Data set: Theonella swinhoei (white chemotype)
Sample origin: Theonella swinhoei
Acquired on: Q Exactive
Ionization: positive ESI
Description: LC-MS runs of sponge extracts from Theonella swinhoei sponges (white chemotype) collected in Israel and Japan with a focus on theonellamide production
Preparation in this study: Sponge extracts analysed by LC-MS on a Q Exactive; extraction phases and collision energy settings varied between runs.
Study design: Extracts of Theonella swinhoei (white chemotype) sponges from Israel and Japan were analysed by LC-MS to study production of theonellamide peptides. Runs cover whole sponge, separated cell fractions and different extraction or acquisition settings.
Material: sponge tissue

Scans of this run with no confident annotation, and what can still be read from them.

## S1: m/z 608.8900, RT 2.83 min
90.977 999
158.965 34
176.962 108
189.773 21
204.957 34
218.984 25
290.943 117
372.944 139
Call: Likely inorganic or metal-containing ion. Confidence 0.65.

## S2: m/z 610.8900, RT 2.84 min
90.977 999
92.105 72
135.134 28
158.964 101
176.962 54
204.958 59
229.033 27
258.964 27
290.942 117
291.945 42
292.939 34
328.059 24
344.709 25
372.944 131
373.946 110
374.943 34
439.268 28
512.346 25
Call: Likely inorganic or metal-containing ion. Confidence 0.80.

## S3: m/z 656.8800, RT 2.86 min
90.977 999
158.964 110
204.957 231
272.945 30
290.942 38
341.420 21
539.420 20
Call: Likely inorganic or metal-containing ion. Confidence 0.80.

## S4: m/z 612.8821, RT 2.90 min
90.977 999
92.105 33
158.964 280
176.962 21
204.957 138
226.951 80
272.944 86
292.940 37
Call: Likely inorganic or metal-containing ion. Confidence 0.80.

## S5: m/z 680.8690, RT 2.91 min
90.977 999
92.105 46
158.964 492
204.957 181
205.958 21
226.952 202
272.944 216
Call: Likely inorganic or metal-containing ion. Confidence 0.80.

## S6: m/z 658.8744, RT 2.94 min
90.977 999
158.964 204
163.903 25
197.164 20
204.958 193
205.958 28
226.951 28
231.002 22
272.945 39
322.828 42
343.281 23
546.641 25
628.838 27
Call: Likely inorganic or metal-containing ion. Confidence 0.80.

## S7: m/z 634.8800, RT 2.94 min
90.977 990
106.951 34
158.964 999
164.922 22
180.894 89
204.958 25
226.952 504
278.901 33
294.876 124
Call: Likely inorganic or metal-containing ion. Confidence 0.80.

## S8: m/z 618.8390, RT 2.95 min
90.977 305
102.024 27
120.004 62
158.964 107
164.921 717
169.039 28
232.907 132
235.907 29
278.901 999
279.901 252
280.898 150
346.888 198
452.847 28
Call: Likely inorganic or metal-containing ion. Confidence 0.80.
